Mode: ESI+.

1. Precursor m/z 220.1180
[56.966,0.035] | [57.071,0.047] (C4H9+ (loss of C5H9NO5)) | [59.050,0.050] (C3H7O+ (loss of C6H11NO4)) | [60.082,0.094] (C3H10N+ (loss of C6H8O5)) | [67.055,0.053] (C5H7+ (loss of C4H11NO5)) | [69.070,0.046] (C5H9+ (loss of C4H9NO5)) | [70.029,0.049] (C3H4NO+ (loss of C6H14O4)) | [72.045,0.106] (C3H6NO+ (loss of C6H12O4)) | [84.045,0.036] | [85.029,1.000] (C4H5O2+ (loss of C5H13NO3)) | [85.065,0.096] (C5H9O+ (loss of C4H9NO4)) | [86.032,0.075] | [86.097,0.056] (C5H12N+ (loss of C4H6O5)) | [90.055,0.847] (C3H8NO2+ (loss of C6H10O3)) | [95.050,0.059] (C6H7O+ (loss of C3H11NO4)) | [98.024,0.119] (C4H4NO2+ (loss of C5H14O3)) | [103.076,0.052] (C5H11O2+ (loss of C4H7NO3)) | [104.107,0.115] (C5H14NO+ (loss of C4H4O4)) | [116.034,0.108] (C4H6NO3+ (loss of C5H12O2)) | [124.076,0.133] (C7H10NO+ (loss of C2H8O4)) | [130.065,0.073] (C9H8N+ (loss of H10O5)) | [132.045,0.050] (C8H6NO+ (loss of CH12O4)) | [136.931,0.228] | [142.086,0.053] (C7H12NO2+ (loss of C2H6O3)) | [154.942,0.257] | [157.076,0.039] | [158.060,0.093] | [159.065,0.094] (C7H11O4+ (loss of C2H7NO)) | [172.953,0.117] | [175.087,0.154] | [184.097,0.157] (C9H14NO3+ (loss of 2 H2O)) | [195.937,0.101] | [197.952,0.278] | [202.107,0.260] (C9H16NO4+ (loss of H2O)) | [218.138,0.271] | [220.118,0.441] (C9H18NO5+ (precursor))
[M+H]+ of C9H17NO5; best candidate, uncertain: pantothenic acid, CC(C)(CO)C(O)C(=O)NCCC(=O)O. Confidence 0.65. Retention 24 s.
Candidates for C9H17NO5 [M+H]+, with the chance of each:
- pantothenic acid, CC(C)(CO)C(O)C(=O)NCCC(=O)O 65%
- CC(C)(CO)C(O)C(=O)OCCC(N)=O 8%
- 3-[(2,4-dihydroxy-4-methylpentanoyl)amino]propanoic acid, CC(C)(O)CC(O)C(=O)NCCC(=O)O 6%
- 3-[(3,5-dihydroxy-3-methylpentanoyl)amino]propanoic acid, CC(O)(CCO)CC(=O)NCCC(=O)O 4%
- something else 17%

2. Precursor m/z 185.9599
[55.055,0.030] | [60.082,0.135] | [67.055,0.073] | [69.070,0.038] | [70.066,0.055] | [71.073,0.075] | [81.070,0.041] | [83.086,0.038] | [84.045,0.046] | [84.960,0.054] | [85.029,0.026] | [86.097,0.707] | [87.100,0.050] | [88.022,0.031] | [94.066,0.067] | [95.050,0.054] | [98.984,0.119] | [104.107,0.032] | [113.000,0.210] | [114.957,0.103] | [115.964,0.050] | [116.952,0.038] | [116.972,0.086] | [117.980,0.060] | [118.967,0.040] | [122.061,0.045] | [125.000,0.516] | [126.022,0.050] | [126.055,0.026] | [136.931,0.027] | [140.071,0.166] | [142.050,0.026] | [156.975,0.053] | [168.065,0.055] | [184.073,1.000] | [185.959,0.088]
Likely inorganic or metal-containing ion. A better scan would help confirm this. Confidence 0.78. Retention 24 s.

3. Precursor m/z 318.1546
[60.081,0.274] (C3H10N+) | [69.070,0.147] (C5H9+) | [70.066,0.133] (C4H8N+) | [72.081,0.117] (C4H10N+) | [83.050,0.247] (C5H7O+) | [84.045,0.254] (C4H6NO+) | [84.081,0.300] (C5H10N+) | [85.029,0.851] (C4H5O2+) | [86.097,0.292] (C5H12N+) | [111.044,0.448] (C6H7O2+) | [120.081,0.103] (C8H10N+ (loss of C6H14O7)) | [130.050,0.133] (C5H8NO3+ (loss of C9H16O4)) | [132.102,0.087] (C6H14NO2+ (loss of C8H10O5)) | [136.076,0.104] (C8H10NO+ (loss of C6H14O6)) | [136.931,0.179] | [137.046,0.365] (C4H9O5+ (loss of C10H15NO2)) | [144.102,0.081] (C7H14NO2+ (loss of C7H10O5)) | [148.004,0.107] | [154.941,0.225] | [169.986,0.420] | [172.952,0.103] | [181.979,0.078] | [182.081,0.131] (C9H12NO3+ (loss of C5H12O4)) | [195.934,0.119] | [196.868,0.378] | [196.954,0.115] | [197.952,0.589] | [214.961,0.080] | [215.962,0.104] | [220.968,0.079] | [236.941,0.104] | [277.918,0.448] | [295.928,0.146] | [300.144,1.000] (C14H22NO6+ (loss of H2O)) | [301.146,0.121] | [318.154,0.133] (C14H24NO7+ (precursor))
Tentative composition C14H24NO7+. Confidence 0.69. Retention 25 s.

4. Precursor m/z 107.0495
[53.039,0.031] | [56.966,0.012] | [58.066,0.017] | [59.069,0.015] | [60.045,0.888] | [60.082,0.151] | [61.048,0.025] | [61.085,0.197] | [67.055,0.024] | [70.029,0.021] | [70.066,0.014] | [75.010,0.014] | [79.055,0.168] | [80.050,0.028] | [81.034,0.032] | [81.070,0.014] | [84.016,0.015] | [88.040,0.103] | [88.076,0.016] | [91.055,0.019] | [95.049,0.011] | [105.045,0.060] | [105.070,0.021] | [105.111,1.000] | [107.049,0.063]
Tentative composition C7H7O+. May be an in-source fragment. Much of the strong signal is not assigned to this ion. Retention 25 s.

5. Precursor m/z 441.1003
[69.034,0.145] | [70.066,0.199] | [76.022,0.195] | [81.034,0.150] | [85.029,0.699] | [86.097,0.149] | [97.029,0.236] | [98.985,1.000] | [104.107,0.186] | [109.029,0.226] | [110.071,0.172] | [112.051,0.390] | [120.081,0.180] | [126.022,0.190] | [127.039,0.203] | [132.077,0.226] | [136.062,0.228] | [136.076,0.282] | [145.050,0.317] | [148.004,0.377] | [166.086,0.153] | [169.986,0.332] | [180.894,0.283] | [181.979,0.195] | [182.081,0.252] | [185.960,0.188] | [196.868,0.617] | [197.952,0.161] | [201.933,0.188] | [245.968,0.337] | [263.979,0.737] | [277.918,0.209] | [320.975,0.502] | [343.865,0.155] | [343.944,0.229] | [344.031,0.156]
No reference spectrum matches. No confident formula. Fragments with one fitting formula: 120.081 C8H10N+, 112.051 C4H6N3O+, 110.071 C5H8N3+, 104.107 C5H14NO+, 97.029 C5H5O2+, 86.097 C5H12N+, 85.029 C4H5O2+, 81.034 C5H5O+, 70.066 C4H8N+, 69.034 C4H5O+. Retention 25 s.

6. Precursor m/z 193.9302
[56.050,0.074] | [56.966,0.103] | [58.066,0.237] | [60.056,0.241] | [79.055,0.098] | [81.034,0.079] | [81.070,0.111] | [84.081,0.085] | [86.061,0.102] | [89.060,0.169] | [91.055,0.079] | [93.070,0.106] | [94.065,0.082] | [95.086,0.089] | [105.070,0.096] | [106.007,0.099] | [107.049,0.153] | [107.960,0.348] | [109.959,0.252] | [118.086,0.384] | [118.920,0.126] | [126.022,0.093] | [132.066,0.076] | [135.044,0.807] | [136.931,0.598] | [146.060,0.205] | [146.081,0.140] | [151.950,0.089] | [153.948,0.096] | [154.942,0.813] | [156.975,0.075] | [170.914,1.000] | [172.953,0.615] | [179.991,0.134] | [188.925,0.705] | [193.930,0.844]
Reads as iron adduct ion (FeC3H5NO3Cl+). A better scan would help confirm this. Confidence 0.80. Retention 25 s.

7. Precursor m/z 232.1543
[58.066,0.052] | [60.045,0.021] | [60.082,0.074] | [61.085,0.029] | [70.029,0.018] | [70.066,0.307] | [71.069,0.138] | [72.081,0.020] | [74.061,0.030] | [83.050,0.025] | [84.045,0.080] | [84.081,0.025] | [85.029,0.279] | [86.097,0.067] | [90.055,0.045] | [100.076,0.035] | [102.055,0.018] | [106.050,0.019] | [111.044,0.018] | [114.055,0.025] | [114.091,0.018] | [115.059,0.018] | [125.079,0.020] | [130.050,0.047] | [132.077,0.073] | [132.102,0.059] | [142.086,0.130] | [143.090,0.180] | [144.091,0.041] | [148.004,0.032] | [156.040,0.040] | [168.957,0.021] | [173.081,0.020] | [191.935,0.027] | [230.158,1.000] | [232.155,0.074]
The ion is C11H22NO4+. A better scan would help confirm this. Much of the strong signal is not assigned to this ion. Retention 26 s.

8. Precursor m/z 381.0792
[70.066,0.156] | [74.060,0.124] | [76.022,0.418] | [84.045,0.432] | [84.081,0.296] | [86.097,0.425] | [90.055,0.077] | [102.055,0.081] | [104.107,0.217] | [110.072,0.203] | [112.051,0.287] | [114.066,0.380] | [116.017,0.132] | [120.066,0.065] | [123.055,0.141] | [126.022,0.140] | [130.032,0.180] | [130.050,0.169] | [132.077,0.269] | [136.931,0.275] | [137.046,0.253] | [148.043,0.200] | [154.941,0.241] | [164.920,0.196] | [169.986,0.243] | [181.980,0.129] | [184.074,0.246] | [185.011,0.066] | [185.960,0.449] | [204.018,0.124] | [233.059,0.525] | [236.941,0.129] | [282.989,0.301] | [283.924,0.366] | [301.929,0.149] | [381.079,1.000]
Likely inorganic or metal-containing ion. A better scan would help confirm this. Confidence 0.78. Retention 26 s.

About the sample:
Organism: Mus musculus
Mass spectrometer: Q Exactive
Latitude and longitude as deposited: 35.19 N, 97.44 W
Method: C8 column, positive mode, Q Exactive
Extract: methanol-water (1:1)
Material: heart slices
Study: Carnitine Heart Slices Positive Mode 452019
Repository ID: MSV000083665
